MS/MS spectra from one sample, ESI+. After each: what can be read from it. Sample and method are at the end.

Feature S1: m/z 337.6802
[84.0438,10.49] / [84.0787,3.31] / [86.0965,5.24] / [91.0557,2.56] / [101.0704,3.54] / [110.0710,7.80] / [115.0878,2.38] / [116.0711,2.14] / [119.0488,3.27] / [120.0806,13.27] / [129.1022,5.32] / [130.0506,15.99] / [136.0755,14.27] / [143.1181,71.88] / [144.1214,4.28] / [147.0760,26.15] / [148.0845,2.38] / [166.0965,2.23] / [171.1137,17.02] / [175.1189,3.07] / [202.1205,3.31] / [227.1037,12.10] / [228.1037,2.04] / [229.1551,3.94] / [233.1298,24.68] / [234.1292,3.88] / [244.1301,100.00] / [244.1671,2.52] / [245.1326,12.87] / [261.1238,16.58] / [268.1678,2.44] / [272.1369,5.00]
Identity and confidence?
Fragments with one fitting formula: 120.0806 C8H10N+, 86.0965 C5H12N+, 84.0438 C4H6NO+. Eluted at 2.3 min.

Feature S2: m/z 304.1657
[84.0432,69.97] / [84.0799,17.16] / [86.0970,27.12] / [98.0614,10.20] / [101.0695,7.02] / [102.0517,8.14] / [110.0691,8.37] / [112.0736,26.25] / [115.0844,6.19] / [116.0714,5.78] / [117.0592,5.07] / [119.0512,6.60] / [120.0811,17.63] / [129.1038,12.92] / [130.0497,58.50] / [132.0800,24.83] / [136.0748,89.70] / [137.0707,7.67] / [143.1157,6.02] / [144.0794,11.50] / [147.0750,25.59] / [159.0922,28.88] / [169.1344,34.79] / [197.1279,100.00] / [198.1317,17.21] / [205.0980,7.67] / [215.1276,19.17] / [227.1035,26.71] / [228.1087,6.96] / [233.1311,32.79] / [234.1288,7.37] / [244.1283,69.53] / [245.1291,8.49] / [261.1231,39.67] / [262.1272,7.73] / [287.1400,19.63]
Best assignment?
[M+H]+ of C16H21N3O3; a weak lead is Val-trp, CC(C)C(N)C(=O)NC(Cc1c[nH]c2ccccc12)C(=O)O or something close to it. Likely class: Carboxylic acids and derivatives. Eluted at 2.3 min.
Possible structures for C16H21N3O3 [M+H]+ (probability): Val-trp, CC(C)C(N)C(=O)NC(Cc1c[nH]c2ccccc12)C(=O)O, p=20% | tryptophylvaline, CC(C)C(NC(=O)C(N)Cc1c[nH]c2ccccc12)C(=O)O, p=17% | not listed, p=63%
Assigned peaks: 287.1400 C16H19N2O3+ (NH3 lost) | 261.1231 C14H17N2O3+ (C2H5N lost) | 227.1035 C13H13N3O+• | 205.0980 C11H13N2O2+ (C5H9NO lost) | 197.1279 C10H17N2O2+ | 159.0922 C10H11N2+ | 147.0750 C5H11N2O3+ | 144.0794 C10H10N+ | 137.0707 C7H9N2O+ | 136.0748 C8H10NO+ | 132.0800 C9H10N+ | 130.0497 C5H8NO3+ | 120.0811 C8H10N+ | 116.0714 C5H10NO2+ | 101.0695 C4H9N2O+ | 86.0970 C5H12N+ | 84.0799 C5H10N+ | 84.0432 C4H6NO+

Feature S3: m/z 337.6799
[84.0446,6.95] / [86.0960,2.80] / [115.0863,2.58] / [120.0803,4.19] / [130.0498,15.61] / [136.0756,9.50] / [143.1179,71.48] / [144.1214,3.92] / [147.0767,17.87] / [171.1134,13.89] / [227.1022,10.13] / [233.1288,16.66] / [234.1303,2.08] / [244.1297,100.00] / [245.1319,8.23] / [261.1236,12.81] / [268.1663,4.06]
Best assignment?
Fragments with one fitting formula: 130.0498 C5H8NO3+, 84.0446 C4H6NO+. Eluted at 2.3 min.

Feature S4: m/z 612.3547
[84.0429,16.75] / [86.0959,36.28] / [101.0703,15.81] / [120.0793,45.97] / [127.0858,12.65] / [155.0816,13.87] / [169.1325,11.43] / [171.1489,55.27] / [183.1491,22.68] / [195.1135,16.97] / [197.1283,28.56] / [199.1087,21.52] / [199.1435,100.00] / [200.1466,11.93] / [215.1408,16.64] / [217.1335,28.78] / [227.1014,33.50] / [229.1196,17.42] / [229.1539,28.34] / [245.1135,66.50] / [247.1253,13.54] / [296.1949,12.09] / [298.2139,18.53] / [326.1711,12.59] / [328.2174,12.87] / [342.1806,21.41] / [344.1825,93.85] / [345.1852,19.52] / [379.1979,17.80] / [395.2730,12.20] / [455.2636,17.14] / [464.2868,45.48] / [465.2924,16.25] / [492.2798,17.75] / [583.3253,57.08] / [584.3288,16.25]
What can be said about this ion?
Fragments with one fitting formula: 101.0703 C4H9N2O+, 86.0959 C5H12N+. Commonly read as 86.0959 (leucine or isoleucine immonium), though other structures fit. Eluted at 2.9 min.

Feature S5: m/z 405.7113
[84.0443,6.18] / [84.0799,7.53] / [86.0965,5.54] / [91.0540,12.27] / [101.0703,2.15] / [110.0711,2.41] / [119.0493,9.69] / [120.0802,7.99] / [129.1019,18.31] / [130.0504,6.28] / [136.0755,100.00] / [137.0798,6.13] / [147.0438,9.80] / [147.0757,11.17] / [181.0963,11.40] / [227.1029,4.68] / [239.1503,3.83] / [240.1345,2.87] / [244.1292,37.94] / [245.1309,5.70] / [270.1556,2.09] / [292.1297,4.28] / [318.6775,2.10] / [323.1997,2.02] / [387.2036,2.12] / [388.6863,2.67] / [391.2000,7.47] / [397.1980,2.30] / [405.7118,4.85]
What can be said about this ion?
Fragments with one fitting formula: 120.0802 C8H10N+, 91.0540 C7H7+, 86.0965 C5H12N+, 84.0799 C5H10N+, 84.0443 C4H6NO+. Eluted at 2.2 min.

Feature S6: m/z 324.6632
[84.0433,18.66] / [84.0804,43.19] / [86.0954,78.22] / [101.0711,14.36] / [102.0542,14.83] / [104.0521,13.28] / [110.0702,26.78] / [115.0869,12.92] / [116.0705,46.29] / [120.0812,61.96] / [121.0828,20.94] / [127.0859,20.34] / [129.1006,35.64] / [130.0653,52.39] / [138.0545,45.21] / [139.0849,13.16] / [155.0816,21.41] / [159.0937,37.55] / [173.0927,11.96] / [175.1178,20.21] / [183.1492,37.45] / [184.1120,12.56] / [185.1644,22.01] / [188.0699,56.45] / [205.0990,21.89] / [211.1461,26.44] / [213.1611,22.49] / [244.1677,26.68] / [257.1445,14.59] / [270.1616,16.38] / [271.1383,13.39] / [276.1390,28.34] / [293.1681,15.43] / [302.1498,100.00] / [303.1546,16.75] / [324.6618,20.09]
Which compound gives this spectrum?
Fragments with one fitting formula: 120.0812 C8H10N+, 116.0705 C5H10NO2+, 115.0869 C5H11N2O+, 102.0542 C4H8NO2+, 101.0711 C4H9N2O+, 86.0954 C5H12N+, 84.0804 C5H10N+. Commonly read as 120.0812 (phenylalanine immonium), 86.0954 (leucine or isoleucine immonium), 84.0804 (lysine or pipecolate immonium), though other structures fit. Eluted at 2.1 min.

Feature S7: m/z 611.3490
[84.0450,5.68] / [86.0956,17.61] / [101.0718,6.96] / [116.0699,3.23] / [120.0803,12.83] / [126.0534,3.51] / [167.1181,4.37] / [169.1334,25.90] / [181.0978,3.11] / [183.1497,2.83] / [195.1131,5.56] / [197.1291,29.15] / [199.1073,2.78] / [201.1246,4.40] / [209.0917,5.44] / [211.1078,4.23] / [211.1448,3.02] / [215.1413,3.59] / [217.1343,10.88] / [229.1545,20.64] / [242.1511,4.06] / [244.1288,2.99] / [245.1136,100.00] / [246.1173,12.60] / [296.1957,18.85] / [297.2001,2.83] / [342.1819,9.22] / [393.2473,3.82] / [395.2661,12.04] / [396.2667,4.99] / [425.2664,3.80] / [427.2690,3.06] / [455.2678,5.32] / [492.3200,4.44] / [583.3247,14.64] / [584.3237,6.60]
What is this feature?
Fragments with one fitting formula: 120.0803 C8H10N+, 101.0718 C4H9N2O+, 86.0956 C5H12N+, 84.0450 C4H6NO+. Commonly read as 86.0956 (leucine or isoleucine immonium), though other structures fit. Eluted at 2.8 min.

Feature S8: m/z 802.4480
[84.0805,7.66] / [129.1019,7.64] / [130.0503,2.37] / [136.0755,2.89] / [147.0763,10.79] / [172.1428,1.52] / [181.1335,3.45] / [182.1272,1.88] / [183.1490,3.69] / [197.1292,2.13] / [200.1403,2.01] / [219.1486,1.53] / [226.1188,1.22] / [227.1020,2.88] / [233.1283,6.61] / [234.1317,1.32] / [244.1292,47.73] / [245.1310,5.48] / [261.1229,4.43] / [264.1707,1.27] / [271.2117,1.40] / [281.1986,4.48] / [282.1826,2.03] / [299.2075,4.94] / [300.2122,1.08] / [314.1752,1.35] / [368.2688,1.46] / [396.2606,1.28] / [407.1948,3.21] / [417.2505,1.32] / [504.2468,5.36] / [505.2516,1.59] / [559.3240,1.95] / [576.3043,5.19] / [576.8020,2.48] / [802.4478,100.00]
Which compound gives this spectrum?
[M+H]+ of C38H59N9O10; a weak lead is CC(NC(=O)C(N)CCCCN)C(=O)NC(C(=O)N1CCCC1C(=O)NC(Cc1ccc(O)cc1)C(=O)N1CCCC1C(=O)NC(CCC(N)=O)C(=O)O)C(C)C or something close to it. Likely class: Carboxylic acids and derivatives. Eluted at 2.2 min.
Possible structures for C38H59N9O10 [M+H]+ (probability): CC(NC(=O)C(N)CCCCN)C(=O)NC(C(=O)N1CCCC1C(=O)NC(Cc1ccc(O)cc1)C(=O)N1CCCC1C(=O)NC(CCC(N)=O)C(=O)O)C(C)C, p=56% | not listed, p=44%
Assigned peaks: 802.4478 precursor | 299.2075 C14H27N4O3+ | 281.1986 C19H25N2+ | 261.1229 C14H17N2O3+ | 233.1283 C13H17N2O2+ | 197.1292 C10H17N2O2+ | 183.1490 C10H19N2O+ | 181.1335 C10H17N2O+ | 147.0763 C5H11N2O3+ | 136.0755 C8H10NO+ | 130.0503 C5H8NO3+ | 129.1019 C6H13N2O+ | 84.0805 C5H10N+

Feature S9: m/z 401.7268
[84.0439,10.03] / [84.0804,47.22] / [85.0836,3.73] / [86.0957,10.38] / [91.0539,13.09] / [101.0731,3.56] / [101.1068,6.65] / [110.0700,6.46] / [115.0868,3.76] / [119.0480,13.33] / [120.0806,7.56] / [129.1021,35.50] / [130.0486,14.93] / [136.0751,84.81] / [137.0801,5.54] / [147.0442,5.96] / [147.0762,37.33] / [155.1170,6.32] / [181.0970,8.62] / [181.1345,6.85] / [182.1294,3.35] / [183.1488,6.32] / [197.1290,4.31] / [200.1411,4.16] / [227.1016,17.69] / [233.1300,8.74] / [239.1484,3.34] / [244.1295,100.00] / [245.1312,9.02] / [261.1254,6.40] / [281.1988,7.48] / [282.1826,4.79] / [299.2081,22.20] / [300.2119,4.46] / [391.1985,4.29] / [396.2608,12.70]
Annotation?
Fragments with one fitting formula: 120.0806 C8H10N+, 101.1068 C5H13N2+, 91.0539 C7H7+, 86.0957 C5H12N+, 84.0804 C5H10N+, 84.0439 C4H6NO+. Commonly read as 84.0804 (lysine or pipecolate immonium), though other structures fit. Eluted at 2.2 min.

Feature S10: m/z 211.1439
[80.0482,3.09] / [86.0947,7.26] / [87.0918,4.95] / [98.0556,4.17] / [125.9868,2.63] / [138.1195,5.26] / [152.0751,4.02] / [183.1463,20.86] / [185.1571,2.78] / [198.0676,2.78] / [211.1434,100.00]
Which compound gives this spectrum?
Ion C11H19N2O2+, likely [M+H]+ of C11H18N2O2; structure open. Eluted at 2.9 min.

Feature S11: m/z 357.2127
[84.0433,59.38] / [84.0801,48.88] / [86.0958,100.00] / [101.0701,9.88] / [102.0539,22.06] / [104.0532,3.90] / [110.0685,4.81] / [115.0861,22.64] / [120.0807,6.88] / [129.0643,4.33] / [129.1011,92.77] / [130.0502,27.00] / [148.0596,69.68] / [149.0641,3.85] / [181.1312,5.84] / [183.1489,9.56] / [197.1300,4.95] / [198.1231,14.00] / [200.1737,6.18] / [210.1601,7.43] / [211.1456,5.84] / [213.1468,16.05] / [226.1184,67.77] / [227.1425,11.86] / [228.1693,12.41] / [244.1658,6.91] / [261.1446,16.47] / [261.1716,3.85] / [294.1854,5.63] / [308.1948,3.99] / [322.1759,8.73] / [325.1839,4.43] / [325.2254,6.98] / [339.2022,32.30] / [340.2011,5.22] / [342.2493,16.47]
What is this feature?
Ion C16H29N4O5+, likely [M+H]+ of C16H28N4O5; structure open. Eluted at 2.3 min.
Assigned peaks: 339.2022 C16H27N4O4+ (H2O lost) | 325.1839 C15H25N4O4+ (CH4O lost) | 322.1759 C16H24N3O4+ (H2O + NH3 lost) | 261.1446 C11H21N2O5+ (C5H8N2 lost) | 244.1658 C11H22N3O3+ | 228.1693 C11H22N3O2+ | 227.1425 C14H17N3+• | 226.1184 C10H16N3O3+ | 210.1601 C11H20N3O+ | 200.1737 C10H22N3O+ | 198.1231 C9H16N3O2+ | 183.1489 C10H19N2O+ | 148.0596 C5H10NO4+ | 130.0502 C5H8NO3+ | 129.1011 C6H13N2O+ | 129.0643 C5H9N2O2+ | 120.0807 C8H10N+ | 115.0861 C5H11N2O+ | 102.0539 C4H8NO2+ | 101.0701 C4H9N2O+ | 86.0958 C5H12N+ | 84.0801 C5H10N+ | 84.0433 C4H6NO+

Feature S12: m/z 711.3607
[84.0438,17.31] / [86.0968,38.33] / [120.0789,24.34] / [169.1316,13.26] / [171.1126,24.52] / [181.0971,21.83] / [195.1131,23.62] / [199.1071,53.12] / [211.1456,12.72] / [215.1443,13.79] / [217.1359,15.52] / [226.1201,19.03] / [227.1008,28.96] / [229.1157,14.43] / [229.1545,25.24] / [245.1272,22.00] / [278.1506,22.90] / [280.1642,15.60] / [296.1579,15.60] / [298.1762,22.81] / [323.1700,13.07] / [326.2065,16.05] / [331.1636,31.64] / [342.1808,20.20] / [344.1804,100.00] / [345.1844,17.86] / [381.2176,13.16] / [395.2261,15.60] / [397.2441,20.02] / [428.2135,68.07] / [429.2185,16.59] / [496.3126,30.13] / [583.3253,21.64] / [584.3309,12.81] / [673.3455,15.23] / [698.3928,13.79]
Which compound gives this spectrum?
Fragments with one fitting formula: 86.0968 C5H12N+, 84.0438 C4H6NO+. Commonly read as 86.0968 (leucine or isoleucine immonium), 84.0438 (glutamate or glutamine fragment), though other structures fit. Eluted at 2.9 min.

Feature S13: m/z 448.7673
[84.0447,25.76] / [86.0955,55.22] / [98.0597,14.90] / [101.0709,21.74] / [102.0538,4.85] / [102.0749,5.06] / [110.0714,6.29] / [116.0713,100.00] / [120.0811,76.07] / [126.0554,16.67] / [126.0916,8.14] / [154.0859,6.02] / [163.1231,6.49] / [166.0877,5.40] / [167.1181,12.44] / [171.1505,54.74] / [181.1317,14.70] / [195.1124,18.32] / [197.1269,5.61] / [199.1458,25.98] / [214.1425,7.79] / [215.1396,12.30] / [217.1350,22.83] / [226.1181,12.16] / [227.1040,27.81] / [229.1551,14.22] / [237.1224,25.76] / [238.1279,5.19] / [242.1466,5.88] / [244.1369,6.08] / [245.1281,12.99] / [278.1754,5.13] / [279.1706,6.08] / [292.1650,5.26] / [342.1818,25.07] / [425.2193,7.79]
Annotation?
Fragments with one fitting formula: 167.1181 C9H15N2O+, 126.0916 C7H12NO+, 126.0554 C6H8NO2+, 120.0811 C8H10N+, 116.0713 C5H10NO2+, 101.0709 C4H9N2O+, 86.0955 C5H12N+, 84.0447 C4H6NO+. Commonly read as 120.0811 (phenylalanine immonium), 86.0955 (leucine or isoleucine immonium), 84.0447 (glutamate or glutamine fragment), though other structures fit. Eluted at 2.8 min.

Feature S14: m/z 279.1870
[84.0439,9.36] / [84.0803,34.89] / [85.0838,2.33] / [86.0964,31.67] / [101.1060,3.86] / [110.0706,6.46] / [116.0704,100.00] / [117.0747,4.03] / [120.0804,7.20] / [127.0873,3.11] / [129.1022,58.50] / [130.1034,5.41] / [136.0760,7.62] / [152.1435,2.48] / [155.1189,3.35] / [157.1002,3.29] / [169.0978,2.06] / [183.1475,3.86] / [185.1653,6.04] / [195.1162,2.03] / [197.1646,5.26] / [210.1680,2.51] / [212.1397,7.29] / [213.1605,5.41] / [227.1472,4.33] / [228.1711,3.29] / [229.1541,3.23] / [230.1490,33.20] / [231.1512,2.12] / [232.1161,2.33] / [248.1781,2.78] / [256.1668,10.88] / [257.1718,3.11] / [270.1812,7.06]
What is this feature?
Ion formula probably C19H23N2+. This scan alone may not settle the call. Some main peaks are unassigned, so the spectrum may be mixed. Eluted at 2.2 min.

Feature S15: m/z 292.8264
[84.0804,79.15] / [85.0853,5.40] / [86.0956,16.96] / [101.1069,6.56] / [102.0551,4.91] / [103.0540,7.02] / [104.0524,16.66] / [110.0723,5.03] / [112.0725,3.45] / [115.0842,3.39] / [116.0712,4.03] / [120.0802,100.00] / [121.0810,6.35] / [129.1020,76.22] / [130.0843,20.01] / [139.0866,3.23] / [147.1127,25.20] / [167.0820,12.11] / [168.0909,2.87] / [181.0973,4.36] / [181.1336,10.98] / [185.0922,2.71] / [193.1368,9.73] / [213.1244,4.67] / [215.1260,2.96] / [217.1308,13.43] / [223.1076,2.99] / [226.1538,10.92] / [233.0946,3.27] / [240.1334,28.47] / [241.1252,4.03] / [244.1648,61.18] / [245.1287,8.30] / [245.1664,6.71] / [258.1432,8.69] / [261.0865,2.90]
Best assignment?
Fragments with one fitting formula: 86.0956 C5H12N+, 84.0804 C5H10N+. Commonly read as 86.0956 (leucine or isoleucine immonium), 84.0804 (lysine or pipecolate immonium), though other structures fit. Eluted at 2.3 min.

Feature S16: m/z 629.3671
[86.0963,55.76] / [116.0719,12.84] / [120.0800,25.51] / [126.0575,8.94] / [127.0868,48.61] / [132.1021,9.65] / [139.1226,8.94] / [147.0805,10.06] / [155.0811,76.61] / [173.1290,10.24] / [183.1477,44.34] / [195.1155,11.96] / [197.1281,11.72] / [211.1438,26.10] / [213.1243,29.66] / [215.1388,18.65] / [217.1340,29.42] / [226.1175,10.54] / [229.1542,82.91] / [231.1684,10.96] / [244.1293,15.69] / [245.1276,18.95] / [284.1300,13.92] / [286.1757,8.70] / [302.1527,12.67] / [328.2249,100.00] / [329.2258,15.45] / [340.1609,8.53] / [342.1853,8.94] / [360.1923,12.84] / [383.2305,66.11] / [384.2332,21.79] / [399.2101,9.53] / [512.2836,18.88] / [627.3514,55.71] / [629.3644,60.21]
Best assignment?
[M+H]+ of C32H48N6O7; a weak lead is CCC(C)C(NC(=O)C1CCCN1C(=O)C(Cc1ccccc1)NC(=O)C1CCCN1C(=O)CN)C(=O)NC(C(=O)O)C(C)C or something close to it. Eluted at 2.8 min.
Possible structures for C32H48N6O7 [M+H]+ (probability): CCC(C)C(NC(=O)C1CCCN1C(=O)C(Cc1ccccc1)NC(=O)C1CCCN1C(=O)CN)C(=O)NC(C(=O)O)C(C)C, p=28% | CC(C)CC(NC(=O)C1CCCN1C(=O)C(Cc1ccccc1)NC(=O)C1CCCN1C(=O)CN)C(=O)NC(C(=O)O)C(C)C (in silico), p=5% | not listed, p=67%
Assigned peaks: 629.3644 precursor | 512.2836 C27H38N5O5+ | 342.1853 C24H24NO+ | 340.1609 C14H22N5O5+ | 328.2249 C21H30NO2+ | 302.1527 C21H20NO+ | 286.1757 C13H24N3O4+ | 245.1276 C14H17N2O2+ | 244.1293 C10H18N3O4+ | 229.1542 C11H21N2O3+ | 226.1175 C10H16N3O3+ | 217.1340 C13H17N2O+ | 215.1388 C10H19N2O3+ | 213.1243 C10H17N2O3+ | 211.1438 C11H19N2O2+ | 197.1281 C10H17N2O2+ | 195.1155 C15H15+ | 183.1477 C10H19N2O+ | 173.1290 C8H17N2O2+ | 155.0811 C7H11N2O2+ | 147.0805 C10H11O+ | 139.1226 C8H15N2+ | 132.1021 C6H14NO2+ | 127.0868 C6H11N2O+ | 120.0800 C8H10N+ | 86.0963 C5H12N+

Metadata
Species named by the depositors: Homo sapiens
MS platform: maXis
Method: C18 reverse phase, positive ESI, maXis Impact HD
Strain: Streptococcus sobrinus W1703
Material: culture supernatant
Extract: SPE, 100% methanol elution
Medium: tryptic soy broth
Setting: aerobic
Dataset: HMP cultures full set
Repository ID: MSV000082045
